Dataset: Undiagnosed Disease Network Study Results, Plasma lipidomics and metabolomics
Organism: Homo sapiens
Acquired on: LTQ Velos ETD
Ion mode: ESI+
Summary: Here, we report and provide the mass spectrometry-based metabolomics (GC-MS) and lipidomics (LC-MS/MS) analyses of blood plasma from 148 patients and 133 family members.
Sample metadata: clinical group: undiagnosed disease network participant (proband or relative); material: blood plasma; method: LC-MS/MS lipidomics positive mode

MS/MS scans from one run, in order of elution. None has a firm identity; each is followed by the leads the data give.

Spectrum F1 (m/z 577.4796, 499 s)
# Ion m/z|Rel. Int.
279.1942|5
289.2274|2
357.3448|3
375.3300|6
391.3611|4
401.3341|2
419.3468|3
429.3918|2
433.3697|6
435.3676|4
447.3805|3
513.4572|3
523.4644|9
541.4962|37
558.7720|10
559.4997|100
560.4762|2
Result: Composition C36H65O5+; not identified further. A better scan would help confirm this. Some main peaks are unassigned, so the spectrum may be mixed.

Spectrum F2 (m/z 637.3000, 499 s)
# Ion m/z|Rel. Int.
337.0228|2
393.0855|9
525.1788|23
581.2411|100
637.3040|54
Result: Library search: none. Formula candidates: C27H50NaO15+ (100% of fragment height). Top candidate: [M+Na]+ of C27H50O15. If C27H50NaO15+: peaks explained: 581.2411 C23H42NaO15+, 525.1788 C19H34NaO15+, 393.0855 C11H21O15+.

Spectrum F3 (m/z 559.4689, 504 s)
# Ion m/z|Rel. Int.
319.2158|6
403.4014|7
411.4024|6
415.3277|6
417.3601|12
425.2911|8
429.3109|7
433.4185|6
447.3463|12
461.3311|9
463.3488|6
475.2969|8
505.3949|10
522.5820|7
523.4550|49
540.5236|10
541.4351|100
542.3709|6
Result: Ion formula probably C36H63O4+. A better scan would help confirm this.

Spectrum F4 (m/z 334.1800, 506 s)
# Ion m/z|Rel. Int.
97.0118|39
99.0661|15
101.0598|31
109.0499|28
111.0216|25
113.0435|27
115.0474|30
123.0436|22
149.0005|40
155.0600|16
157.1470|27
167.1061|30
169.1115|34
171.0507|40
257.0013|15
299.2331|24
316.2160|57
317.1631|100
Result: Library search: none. Formula: undetermined. By mass alone: 123.0436 C7H7O2+, 101.0598 C5H9O2+, 99.0661 C3H7N4+.

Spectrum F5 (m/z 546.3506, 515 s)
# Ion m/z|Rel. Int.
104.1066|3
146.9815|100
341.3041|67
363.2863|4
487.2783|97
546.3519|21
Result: Probably LPC 18:0, C26H54NO7P, as [M+Na]+.
Peak assignments: m/z 146.9815 C2H5NaO4P+; m/z 341.3041 C21H41O3+; m/z 487.2783 C23H45NaO7P+ loss of C3H9N; m/z 546.3519 precursor

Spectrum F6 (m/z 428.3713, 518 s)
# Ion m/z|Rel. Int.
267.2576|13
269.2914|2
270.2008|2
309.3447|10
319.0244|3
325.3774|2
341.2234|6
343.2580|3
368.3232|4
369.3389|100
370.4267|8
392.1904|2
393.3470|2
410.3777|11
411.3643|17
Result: Ion formula probably C25H50NO4+.

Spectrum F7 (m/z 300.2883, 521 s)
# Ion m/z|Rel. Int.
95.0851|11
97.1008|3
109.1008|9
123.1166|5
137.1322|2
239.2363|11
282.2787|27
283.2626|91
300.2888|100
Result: Likely Palmitoylethanolamide, CCCCCCCCCCCCCCCC(=O)NCCO or a close isomer (C18H37NO2, [M+H]+).
Peak assignments: m/z 95.0851 C7H11+; m/z 109.1008 C8H13+ loss of C10H25NO2; m/z 123.1166 C9H15+ loss of C9H23NO2; m/z 239.2363 C16H31O+ loss of C2H7NO; m/z 282.2787 C18H36NO+ loss of H2O; m/z 283.2626 C18H35O2+ loss of NH3; m/z 300.2888 precursor
Chance of each structure for C18H37NO2 [M+H]+: Palmitoylethanolamide, CCCCCCCCCCCCCCCC(=O)NCCO (75%); 2-aminoethyl hexadecanoate, CCCCCCCCCCCCCCCC(=O)OCCN (4%); none of these (21%)

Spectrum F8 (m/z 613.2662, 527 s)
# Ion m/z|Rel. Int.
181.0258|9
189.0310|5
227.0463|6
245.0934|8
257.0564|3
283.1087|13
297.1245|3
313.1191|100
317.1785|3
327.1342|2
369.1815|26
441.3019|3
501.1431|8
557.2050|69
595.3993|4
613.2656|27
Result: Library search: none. Formula candidates: C30H47O9P2+ (97% of fragment height). Losses from the precursor: C4H8 to 557.2050.

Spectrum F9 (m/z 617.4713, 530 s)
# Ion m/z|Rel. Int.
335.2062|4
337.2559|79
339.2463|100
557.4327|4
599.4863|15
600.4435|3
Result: Ion formula probably C36H66NaO6+. A better scan would help confirm this.

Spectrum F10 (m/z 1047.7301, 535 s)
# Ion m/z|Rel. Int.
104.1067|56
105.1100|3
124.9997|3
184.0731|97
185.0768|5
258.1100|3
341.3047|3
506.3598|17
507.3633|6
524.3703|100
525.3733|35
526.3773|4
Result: Composition C52H109N2O14P2+; not identified further. Class: Glycerophospholipids.
Peak assignments: m/z 104.1067 C5H14NO+; m/z 184.0731 C5H15NO4P+

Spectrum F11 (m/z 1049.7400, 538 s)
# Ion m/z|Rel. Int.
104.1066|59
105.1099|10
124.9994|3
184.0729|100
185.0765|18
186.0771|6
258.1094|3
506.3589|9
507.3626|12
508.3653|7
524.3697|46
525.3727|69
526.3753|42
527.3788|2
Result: Ion formula probably C52H109N2O14P2+. The selected precursor is its M+2 isotope peak.

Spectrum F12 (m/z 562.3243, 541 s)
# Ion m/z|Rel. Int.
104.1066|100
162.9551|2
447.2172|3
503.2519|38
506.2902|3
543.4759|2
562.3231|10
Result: A weak lead: LPC 18:0, C26H54NO7P, [M+K]+.
Peak assignments: m/z 104.1066 C5H14NO+; m/z 503.2519 C23H45KO7P+ loss of C3H9N; m/z 562.3231 precursor

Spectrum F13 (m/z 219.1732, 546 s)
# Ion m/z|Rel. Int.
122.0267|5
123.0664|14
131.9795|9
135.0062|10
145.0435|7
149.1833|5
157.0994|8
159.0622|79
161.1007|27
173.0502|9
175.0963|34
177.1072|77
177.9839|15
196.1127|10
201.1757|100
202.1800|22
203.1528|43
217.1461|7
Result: Composition C15H23O+; not identified further. A better scan would help confirm this. Some main peaks are unassigned, so the spectrum may be mixed.

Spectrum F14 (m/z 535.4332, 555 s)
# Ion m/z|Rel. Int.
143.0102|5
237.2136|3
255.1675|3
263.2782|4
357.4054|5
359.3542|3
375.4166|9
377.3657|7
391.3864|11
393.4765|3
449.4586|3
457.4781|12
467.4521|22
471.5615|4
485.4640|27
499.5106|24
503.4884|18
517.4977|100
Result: Ion formula probably C33H59O5+. A better scan would help confirm this. Some main peaks are unassigned, so the spectrum may be mixed.

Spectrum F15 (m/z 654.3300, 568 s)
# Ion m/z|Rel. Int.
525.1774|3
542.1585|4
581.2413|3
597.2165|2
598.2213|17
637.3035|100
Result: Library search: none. Formula candidates: C29H52NO15+ (56% of fragment height); C42H44N3O4+ (63% of fragment height). Top candidate: [M+NH4]+ of C29H48O15. Losses from the precursor: NH3 to 637.3035.

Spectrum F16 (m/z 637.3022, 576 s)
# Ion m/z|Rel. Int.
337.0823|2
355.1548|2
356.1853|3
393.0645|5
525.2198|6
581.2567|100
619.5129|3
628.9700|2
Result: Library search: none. Formula candidates: C28H46N4NaO11+ (76% of fragment height).

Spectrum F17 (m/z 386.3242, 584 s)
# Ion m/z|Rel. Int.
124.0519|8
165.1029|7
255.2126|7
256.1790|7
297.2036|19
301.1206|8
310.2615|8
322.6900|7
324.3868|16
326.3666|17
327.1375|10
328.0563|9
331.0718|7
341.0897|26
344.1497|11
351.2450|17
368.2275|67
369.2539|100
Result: Ion formula probably C22H44NO4+.

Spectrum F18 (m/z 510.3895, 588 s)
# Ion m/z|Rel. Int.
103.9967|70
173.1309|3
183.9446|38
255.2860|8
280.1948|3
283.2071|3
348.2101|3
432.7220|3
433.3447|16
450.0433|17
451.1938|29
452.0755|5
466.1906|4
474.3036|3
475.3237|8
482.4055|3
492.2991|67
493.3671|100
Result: Composition C26H57NO6P+; not identified further. A better scan would help confirm this.

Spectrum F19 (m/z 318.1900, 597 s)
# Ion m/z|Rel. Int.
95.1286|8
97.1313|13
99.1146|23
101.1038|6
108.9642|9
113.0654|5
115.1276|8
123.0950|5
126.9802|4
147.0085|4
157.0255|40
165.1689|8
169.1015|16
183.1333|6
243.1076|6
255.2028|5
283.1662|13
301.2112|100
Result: Composition C15H28NO6+; not identified further. A better scan would help confirm this. Some main peaks are unassigned, so the spectrum may be mixed.

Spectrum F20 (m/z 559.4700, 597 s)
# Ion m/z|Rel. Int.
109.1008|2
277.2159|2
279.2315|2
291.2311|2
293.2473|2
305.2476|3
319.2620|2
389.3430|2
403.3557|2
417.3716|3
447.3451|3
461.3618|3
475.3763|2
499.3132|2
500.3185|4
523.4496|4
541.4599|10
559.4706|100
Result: Ion formula probably C36H63O4+.
Peak assignments: m/z 109.1008 C8H13+; m/z 277.2159 C18H29O2+; m/z 279.2315 C18H31O2+; m/z 291.2311 C19H31O2+; m/z 293.2473 C19H33O2+; m/z 305.2476 C20H33O2+; m/z 319.2620 C21H35O2+; m/z 403.3557 C27H47O2+ loss of C9H16O2; m/z 417.3716 C28H49O2+ loss of C8H14O2; m/z 447.3451 C28H47O4+ loss of C8H16; m/z 461.3618 C29H49O4+ loss of C7H14; m/z 475.3763 C30H51O4+ loss of C6H12; m/z 523.4496 C36H59O2+ loss of 2 H2O; m/z 541.4599 C36H61O3+ loss of H2O; m/z 559.4706 precursor

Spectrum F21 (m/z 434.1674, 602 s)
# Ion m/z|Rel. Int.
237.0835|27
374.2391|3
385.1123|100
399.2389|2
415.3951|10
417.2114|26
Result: Ion formula probably C22H26F2N3O2S+. A better scan would help confirm this. Some main peaks are unassigned, so the spectrum may be mixed.

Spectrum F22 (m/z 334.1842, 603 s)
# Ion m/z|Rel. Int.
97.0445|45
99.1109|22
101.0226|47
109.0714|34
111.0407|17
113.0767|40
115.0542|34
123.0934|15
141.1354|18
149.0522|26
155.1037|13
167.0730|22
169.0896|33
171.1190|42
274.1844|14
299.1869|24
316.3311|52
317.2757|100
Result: Composition C15H28NO7+; not identified further. A better scan would help confirm this. Some main peaks are unassigned, so the spectrum may be mixed.

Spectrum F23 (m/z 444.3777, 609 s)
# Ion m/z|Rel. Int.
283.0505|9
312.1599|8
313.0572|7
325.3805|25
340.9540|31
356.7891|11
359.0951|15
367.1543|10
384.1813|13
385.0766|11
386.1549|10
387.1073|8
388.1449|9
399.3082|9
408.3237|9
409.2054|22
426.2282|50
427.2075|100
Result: Reads as siloxane background ion. A better scan would help confirm this.

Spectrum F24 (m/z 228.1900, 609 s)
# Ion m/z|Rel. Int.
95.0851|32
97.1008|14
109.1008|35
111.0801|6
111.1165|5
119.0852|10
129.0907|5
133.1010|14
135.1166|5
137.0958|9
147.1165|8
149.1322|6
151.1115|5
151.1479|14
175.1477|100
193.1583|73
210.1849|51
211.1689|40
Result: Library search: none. Formula: undetermined.

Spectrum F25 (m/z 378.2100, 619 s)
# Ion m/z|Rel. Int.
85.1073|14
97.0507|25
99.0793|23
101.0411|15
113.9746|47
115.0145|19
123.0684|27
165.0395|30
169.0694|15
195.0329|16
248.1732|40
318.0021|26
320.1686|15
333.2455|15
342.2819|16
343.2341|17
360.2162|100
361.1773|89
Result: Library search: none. Formula: undetermined. By mass alone: 97.0507 C3H5N4+.
